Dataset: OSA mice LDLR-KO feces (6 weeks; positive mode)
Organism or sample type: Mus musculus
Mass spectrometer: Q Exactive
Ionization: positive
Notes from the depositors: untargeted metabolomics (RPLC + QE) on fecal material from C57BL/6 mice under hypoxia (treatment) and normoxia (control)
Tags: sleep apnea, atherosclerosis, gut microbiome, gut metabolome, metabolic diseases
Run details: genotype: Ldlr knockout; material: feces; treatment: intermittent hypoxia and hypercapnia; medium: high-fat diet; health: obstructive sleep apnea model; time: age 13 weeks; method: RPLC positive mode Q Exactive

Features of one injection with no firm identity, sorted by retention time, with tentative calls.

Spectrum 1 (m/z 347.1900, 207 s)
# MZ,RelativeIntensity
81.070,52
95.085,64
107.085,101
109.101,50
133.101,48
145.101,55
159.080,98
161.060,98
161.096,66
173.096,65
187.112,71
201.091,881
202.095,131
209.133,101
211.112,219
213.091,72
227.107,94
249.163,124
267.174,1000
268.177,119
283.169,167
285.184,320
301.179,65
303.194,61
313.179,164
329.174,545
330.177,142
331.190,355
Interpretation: By mass alone: 145.101 C11H13+, 107.085 C8H11+, 95.085 C7H11+, 81.070 C6H9+.

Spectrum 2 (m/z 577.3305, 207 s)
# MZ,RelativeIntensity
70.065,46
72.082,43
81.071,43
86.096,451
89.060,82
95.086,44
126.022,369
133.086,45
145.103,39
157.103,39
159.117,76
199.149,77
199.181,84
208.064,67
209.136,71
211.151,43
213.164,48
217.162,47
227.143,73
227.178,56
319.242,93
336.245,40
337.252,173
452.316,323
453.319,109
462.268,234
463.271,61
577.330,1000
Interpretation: Tentative composition C31H49N2O6S+. Class: Steroids and steroid derivatives.
Annotated peaks: 577.330 precursor; 452.316 C29H42NO3+ loss of C2H7NO3S; 227.178 C17H23+; 227.143 C16H19O+; 217.162 C12H25OS+; 213.164 C16H21+; 211.151 C13H23S+; 209.136 C13H21S+; 208.064 C7H14NO4S+; 199.181 C11H23N2O+; 199.149 C15H19+; 159.117 C12H15+; 126.022 C2H8NO3S+; 95.086 C7H11+; 86.096 C5H12N+; 81.071 C6H9+; 72.082 C4H10N+; 70.065 C4H8N+

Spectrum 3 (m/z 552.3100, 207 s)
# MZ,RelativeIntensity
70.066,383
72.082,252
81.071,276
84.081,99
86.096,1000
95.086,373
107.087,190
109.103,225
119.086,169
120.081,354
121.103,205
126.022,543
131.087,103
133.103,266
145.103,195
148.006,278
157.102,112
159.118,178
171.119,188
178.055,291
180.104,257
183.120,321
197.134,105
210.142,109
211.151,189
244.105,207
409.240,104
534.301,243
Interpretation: Neutral losses: H2O to 534.301. By mass alone: 159.118 C12H15+, 157.102 C12H13+, 120.081 C8H10N+, 119.086 C9H11+, 107.087 C8H11+, 95.086 C7H11+, 86.096 C5H12N+, 84.081 C5H10N+, 81.071 C6H9+, 72.082 C4H10N+, 70.066 C4H8N+. Commonly read as 120.081 (phenylalanine immonium), 86.096 (leucine or isoleucine immonium), 70.066 (proline immonium), though other structures fit.

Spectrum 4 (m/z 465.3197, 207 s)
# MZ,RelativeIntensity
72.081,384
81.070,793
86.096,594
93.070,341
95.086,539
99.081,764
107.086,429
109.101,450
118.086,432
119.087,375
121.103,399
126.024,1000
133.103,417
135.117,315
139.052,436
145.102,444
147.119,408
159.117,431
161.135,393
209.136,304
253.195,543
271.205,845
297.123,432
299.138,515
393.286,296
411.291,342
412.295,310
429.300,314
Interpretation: Neutral losses: 2 H2O to 429.300, 3 H2O to 411.291. By mass alone: 159.117 C12H15+, 145.102 C11H13+, 135.117 C10H15+, 118.086 C5H12NO2+, 109.101 C8H13+, 107.086 C8H11+, 95.086 C7H11+, 93.070 C7H9+, 86.096 C5H12N+, 81.070 C6H9+, 72.081 C4H10N+. Commonly read as 86.096 (leucine or isoleucine immonium), though other structures fit.

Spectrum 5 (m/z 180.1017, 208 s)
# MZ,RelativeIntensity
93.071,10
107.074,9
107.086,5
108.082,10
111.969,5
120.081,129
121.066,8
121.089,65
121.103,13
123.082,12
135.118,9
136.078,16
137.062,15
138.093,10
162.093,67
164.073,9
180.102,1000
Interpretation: Ion C10H14NO2+, likely [M+H]+ of C10H13NO2; structure open. This scan alone may not settle the call.
Annotated peaks: 180.102 precursor; 121.089 C8H11N+•; 121.066 C8H9O+ loss of C2H5NO; 120.081 C8H10N+ loss of C2H4O2; 93.071 C7H9+ loss of C3H5NO2

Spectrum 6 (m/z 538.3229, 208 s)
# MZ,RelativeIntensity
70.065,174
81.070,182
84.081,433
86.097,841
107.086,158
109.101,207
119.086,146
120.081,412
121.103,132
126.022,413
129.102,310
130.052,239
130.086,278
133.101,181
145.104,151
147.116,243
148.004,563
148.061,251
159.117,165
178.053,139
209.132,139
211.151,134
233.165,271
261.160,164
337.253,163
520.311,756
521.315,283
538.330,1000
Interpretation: Neutral losses: H2O to 520.311. By mass alone: 159.117 C12H15+, 133.101 C10H13+, 120.081 C8H10N+, 119.086 C9H11+, 109.101 C8H13+, 107.086 C8H11+, 86.097 C5H12N+, 84.081 C5H10N+, 81.070 C6H9+, 70.065 C4H8N+. Commonly read as 120.081 (phenylalanine immonium), 86.097 (leucine or isoleucine immonium), 84.081 (lysine or pipecolate immonium), though other structures fit.

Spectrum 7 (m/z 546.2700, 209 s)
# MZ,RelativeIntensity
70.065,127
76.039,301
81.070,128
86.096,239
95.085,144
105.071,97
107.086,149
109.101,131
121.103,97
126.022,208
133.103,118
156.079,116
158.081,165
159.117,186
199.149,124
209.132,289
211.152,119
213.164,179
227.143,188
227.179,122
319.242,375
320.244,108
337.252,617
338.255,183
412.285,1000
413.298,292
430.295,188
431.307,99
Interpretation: [M+H]+ of C26H43NO9S; a weak lead is CC(CCC(=O)NCC(=O)O)C1CCC2C3C(O)CC4CC(OS(=O)(=O)O)CCC4(C)C3CC(O)C12C or something close to it. Class: Steroids and steroid derivatives.
Annotated peaks: 430.295 C23H44NO4S+ loss of C3O5; 412.285 C23H40O6+•; 337.252 C24H33O+; 319.242 C24H31+; 227.179 C17H23+; 227.143 C16H19O+; 213.164 C16H21+; 211.152 C13H23S+; 209.132 C16H17+; 199.149 C15H19+; 159.117 C12H15+; 158.081 C7H12NO3+; 126.022 C2H8NO3S+; 109.101 C8H13+; 107.086 C8H11+; 105.071 C8H9+; 95.085 C7H11+; 86.096 C5H12N+; 81.070 C6H9+; 76.039 C2H6NO2+; 70.065 C4H8N+
Possible structures for C26H43NO9S [M+H]+ (probability): 20% CC(CCC(=O)NCC(=O)O)C1CCC2C3C(O)CC4CC(OS(=O)(=O)O)CCC4(C)C3CC(O)C12C; 6% CC(CCC(=O)NCC(=O)O)C1CCC2C3C(OS(=O)(=O)O)CC4CC(O)CCC4(C)C3CC(O)C12C; 74% other

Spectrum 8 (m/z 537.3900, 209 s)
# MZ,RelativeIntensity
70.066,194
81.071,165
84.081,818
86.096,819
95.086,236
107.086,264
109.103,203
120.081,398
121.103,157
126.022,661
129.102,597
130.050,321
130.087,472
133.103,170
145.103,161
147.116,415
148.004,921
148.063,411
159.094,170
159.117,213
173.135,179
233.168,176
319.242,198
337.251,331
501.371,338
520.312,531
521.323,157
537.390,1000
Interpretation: Ion C30H53N2O6+, likely [M+H]+ of C30H52N2O6; structure open. This scan alone may not settle the call.
Annotated peaks: 537.390 precursor; 501.371 C30H49N2O4+ loss of 2 H2O; 337.251 C19H33N2O3+; 159.117 C12H15+; 148.063 C8H8N2O+•; 147.116 C11H15+; 130.087 C6H12NO2+; 130.050 C5H8NO3+; 129.102 C6H13N2O+; 120.081 C8H10N+; 107.086 C8H11+; 95.086 C7H11+; 86.096 C5H12N+; 84.081 C5H10N+; 81.071 C6H9+; 70.066 C4H8N+
Possible structures for C30H52N2O6 [M+H]+ (probability): 7% Lys-CA, CC(CCC(=O)NC(CCCCN)C(=O)O)C1CCC2C3C(O)CC4CC(O)CCC4(C)C3CC(O)C12C; 4% Lys-bMCA, CC(CCC(=O)NC(CCCCN)C(=O)O)C1CCC2C3C(O)C(O)C4CC(O)CCC4(C)C3CCC12C (in silico); 89% other
